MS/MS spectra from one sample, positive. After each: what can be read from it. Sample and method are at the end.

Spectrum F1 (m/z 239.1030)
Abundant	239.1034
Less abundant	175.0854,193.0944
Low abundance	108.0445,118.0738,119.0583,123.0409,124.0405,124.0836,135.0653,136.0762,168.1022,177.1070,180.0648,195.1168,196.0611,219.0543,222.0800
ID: Best ion formula, uncertain: C11H15N2O4+. Retention 34 s.

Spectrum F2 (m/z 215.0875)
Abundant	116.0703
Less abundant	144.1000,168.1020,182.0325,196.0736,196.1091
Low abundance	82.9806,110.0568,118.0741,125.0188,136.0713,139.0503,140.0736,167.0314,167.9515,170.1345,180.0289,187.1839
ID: Not annotated. Retention 33 s.

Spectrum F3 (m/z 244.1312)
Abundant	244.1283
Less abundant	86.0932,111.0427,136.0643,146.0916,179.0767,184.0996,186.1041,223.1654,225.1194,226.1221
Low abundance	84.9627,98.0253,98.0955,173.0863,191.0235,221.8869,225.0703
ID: Unassigned. Retention 34 s.

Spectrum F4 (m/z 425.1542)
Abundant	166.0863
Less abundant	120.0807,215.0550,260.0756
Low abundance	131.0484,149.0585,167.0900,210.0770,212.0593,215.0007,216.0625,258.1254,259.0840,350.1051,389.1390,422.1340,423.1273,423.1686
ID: Fragments with one fitting formula: 166.0863 C9H12NO2+, 120.0807 C8H10N+. Commonly read as 120.0807 (phenylalanine immonium), though other structures fit. Retention 43 s.

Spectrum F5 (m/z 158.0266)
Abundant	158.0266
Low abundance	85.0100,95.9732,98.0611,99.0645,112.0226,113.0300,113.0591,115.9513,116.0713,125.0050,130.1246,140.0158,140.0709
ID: Best ion formula, uncertain: C6H8NO2S+. A better scan would help confirm this. Retention 43 s.

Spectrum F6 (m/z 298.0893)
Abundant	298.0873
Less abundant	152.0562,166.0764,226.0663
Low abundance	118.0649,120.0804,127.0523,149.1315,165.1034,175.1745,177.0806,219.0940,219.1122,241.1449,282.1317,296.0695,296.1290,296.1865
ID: Ion formula C11H17NNaO7+; adduct and structure open. Another ion of the same compound would help confirm this. Retention 40 s.

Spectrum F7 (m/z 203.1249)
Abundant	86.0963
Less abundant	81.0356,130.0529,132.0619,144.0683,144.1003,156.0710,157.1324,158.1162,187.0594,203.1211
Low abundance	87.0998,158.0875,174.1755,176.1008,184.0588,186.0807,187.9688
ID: Fragments with one fitting formula: 86.0963 C5H12N+. Commonly read as 86.0963 (leucine or isoleucine immonium), though other structures fit. Retention 32 s.

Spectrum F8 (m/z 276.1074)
Abundant	138.0544 [C7H8NO2+]
Less abundant	126.0554 [C6H8NO2+],144.0651 [C6H10NO3+],168.0661 [C8H10NO3+],186.0748 [C8H12NO4+ (C3H6O3 lost)],276.1084 [C11H18NO7+ precursor]
Low abundance	96.0423,98.0596 [C5H8NO+],127.0371,127.0580,139.0372,139.0590,145.0712,157.0516,187.0831,204.0865 [C8H14NO5+ HexNAc oxonium],229.0750,232.0843
ID: Likely N-Acetylmuramic Acid, CC(=O)NC1C(O)OC(CO)C(O)C1OC(C)C(=O)O (C11H19NO8, [M+H-H2O]+). Likely class: Organooxygen compounds. Estimated probability 0.74. Retention 36 s.
Structure candidates, most likely first: 74% N-Acetylmuramic Acid, CC(=O)NC1C(O)OC(CO)C(O)C1OC(C)C(=O)O as [M+H-H2O]+ | 13% CC(O)=NC1C2OCC(O2)C(O)C1OC(C)C(=O)O as [M+H]+ | 13% other

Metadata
Source: Homo sapiens
Acquired on: maXis
Preparation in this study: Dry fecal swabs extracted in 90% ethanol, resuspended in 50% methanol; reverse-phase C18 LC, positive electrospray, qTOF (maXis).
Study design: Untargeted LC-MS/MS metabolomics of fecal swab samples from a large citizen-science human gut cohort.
Material: feces
Extract: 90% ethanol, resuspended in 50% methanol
Dataset: AmericanGut3K dataset
